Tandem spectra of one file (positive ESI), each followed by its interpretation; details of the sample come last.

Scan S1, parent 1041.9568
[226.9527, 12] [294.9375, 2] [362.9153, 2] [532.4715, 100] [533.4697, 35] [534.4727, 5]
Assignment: Tentative composition C64H126N2NaO6+. This ion alone may not settle the call. Some main peaks are unassigned, so the spectrum may be mixed. tR 536 s.

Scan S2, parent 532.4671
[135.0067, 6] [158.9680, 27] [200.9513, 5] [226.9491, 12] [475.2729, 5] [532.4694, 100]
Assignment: The ion is C32H63NNaO3+. This ion alone may not settle the call. tR 532 s.

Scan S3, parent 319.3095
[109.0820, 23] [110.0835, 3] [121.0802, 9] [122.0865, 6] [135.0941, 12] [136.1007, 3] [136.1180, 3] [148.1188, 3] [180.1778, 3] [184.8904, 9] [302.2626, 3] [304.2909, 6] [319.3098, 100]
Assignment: Tentative composition C21H39N2+. This scan alone may not settle the call. tR 523 s.

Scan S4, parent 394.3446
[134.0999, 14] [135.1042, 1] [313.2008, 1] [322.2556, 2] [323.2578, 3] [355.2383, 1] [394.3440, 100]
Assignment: The ion is C28H44N+. This scan alone may not settle the call. tR 523 s.

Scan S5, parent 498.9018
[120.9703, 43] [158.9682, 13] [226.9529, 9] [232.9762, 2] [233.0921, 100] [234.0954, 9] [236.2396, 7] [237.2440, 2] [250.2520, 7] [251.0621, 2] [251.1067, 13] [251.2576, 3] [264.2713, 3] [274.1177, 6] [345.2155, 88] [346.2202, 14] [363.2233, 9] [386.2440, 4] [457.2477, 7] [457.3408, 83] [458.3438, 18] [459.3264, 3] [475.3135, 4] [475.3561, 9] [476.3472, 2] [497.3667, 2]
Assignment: Likely inorganic or metal-containing ion. This scan alone may not settle the call. tR 520 s.

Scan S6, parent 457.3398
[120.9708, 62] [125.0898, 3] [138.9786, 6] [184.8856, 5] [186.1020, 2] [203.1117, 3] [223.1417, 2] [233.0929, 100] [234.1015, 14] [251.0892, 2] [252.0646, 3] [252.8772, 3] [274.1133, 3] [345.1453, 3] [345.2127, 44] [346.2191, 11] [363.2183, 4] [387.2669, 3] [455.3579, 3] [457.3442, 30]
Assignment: Likely Tris(2-ethylhexyl)phosphate, CCCCC(CC)COP(=O)(OCC(CC)CCCC)OCC(CC)CCCC (C24H51O4P, [M+Na]+). tR 519 s.

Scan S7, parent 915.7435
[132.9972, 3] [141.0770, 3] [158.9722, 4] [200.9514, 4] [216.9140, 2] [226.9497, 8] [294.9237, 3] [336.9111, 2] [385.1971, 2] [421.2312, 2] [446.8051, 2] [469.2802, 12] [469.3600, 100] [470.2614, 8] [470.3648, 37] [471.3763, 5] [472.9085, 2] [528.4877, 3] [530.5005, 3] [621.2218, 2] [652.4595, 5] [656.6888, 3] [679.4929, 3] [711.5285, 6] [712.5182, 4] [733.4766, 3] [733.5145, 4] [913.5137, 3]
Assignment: Tentative composition C58H100NaO6+. This scan alone may not settle the call. tR 530 s.
Peak assignments: 469.3600 C29H50NaO3+; 471.3763 C29H52NaO3+
Candidates for C29H50O3 [2M+Na]+, with the chance of each: Tocopherylquinone, CC1=C(C)C(=O)C(CCC(C)(O)CCCC(C)CCCC(C)CCCC(C)C)=C(C)C1=O: 0.30; other: 0.70

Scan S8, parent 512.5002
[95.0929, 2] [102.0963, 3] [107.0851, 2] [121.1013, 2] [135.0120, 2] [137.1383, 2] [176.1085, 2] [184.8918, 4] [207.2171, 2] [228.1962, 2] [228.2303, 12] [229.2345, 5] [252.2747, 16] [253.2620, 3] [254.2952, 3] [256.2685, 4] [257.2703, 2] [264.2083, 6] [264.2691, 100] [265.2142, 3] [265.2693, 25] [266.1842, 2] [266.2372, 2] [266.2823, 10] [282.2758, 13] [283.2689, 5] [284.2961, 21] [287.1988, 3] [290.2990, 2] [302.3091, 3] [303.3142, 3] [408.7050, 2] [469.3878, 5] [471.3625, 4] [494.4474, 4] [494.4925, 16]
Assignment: C32H66NO3+; most likely C32H65NO3 as [M+H]+. No structure assigned. Likely class: Sphingolipids. tR 546 s.
Peak assignments: 228.2303 C14H30NO+; 264.2691 C18H34N+; 266.2823 C18H36N+; 282.2758 C18H36NO+; 284.2961 C18H38NO+; 494.4925 C32H64NO2+ (loss of H2O)

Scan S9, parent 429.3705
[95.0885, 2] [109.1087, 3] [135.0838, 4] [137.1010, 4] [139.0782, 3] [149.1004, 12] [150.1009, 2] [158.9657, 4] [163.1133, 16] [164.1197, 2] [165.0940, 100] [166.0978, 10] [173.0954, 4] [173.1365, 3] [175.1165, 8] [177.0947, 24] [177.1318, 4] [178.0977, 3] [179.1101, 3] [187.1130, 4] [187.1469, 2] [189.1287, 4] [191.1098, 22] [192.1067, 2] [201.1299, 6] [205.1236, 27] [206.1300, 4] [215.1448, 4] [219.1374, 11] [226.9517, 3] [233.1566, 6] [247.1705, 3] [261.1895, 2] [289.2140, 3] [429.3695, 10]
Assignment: The ion is C29H49O2+. This scan alone may not settle the call. Some main peaks are unassigned, so the spectrum may be mixed. tR 527 s.

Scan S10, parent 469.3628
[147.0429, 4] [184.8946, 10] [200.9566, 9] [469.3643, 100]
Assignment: Tentative composition C31H49O3+. Possibly formed in the source. tR 528 s.

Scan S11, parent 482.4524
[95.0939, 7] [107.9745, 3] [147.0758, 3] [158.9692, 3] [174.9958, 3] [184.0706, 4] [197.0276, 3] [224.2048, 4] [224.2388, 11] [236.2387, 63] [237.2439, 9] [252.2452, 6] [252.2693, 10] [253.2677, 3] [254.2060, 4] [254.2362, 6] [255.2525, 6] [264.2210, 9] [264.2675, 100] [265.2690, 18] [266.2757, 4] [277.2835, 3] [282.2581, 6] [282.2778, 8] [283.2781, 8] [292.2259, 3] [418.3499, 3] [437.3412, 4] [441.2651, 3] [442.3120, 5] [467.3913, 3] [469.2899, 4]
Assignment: Tentative composition C30H60NO3+. This scan alone may not settle the call. tR 510 s.
Peak assignments: 224.2388 C15H30N+; 236.2387 C16H30N+; 252.2693 C17H34N+; 264.2675 C18H34N+; 282.2778 C18H36NO+

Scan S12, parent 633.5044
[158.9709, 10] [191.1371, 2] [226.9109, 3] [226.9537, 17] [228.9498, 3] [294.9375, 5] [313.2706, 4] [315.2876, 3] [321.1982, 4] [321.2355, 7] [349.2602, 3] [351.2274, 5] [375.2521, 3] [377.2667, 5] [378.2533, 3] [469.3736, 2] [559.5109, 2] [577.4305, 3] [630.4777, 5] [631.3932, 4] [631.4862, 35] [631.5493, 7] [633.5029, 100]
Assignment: The ion is C37H70NaO6+. This scan alone may not settle the call. tR 549 s.

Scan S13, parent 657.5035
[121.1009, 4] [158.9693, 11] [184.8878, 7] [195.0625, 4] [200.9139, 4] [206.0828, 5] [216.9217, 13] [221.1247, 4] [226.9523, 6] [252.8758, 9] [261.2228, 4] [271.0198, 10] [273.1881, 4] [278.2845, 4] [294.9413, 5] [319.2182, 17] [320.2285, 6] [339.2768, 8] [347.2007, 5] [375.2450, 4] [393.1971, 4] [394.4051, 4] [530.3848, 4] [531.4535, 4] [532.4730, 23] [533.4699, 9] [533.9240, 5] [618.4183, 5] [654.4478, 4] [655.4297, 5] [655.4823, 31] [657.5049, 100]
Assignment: The ion is C39H70NaO6+. This scan alone may not settle the call. tR 539 s.

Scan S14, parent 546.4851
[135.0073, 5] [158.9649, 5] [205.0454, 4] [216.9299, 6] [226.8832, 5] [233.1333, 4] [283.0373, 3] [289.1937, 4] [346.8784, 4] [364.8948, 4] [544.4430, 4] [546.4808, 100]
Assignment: The ion is C33H65NNaO3+. This ion alone may not settle the call. tR 542 s.

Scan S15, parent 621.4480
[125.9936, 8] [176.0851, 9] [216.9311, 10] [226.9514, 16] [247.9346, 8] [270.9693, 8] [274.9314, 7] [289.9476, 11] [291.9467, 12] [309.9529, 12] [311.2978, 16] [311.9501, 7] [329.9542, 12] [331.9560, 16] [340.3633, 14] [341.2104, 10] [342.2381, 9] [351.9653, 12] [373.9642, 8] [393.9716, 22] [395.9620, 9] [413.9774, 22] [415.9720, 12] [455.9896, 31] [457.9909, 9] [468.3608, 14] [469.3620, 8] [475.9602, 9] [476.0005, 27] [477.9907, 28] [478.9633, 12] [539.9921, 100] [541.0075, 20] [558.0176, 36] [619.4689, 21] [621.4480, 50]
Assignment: Tentative composition C38H62NaO5+. This ion alone may not settle the call. Some main peaks are unassigned, so the spectrum may be mixed. tR 538 s.

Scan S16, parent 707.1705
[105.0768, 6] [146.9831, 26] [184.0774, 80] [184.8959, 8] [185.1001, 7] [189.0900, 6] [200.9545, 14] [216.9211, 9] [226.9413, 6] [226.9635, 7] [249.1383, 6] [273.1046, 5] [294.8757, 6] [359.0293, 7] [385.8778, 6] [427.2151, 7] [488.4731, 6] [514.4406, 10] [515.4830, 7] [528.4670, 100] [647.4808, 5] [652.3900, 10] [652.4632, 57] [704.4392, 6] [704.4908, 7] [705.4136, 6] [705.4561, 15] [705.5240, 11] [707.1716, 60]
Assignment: Likely siloxane background ion. This scan alone may not settle the call. tR 514 s.

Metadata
Source given for the study: animalia
MS platform: maXis
Preparation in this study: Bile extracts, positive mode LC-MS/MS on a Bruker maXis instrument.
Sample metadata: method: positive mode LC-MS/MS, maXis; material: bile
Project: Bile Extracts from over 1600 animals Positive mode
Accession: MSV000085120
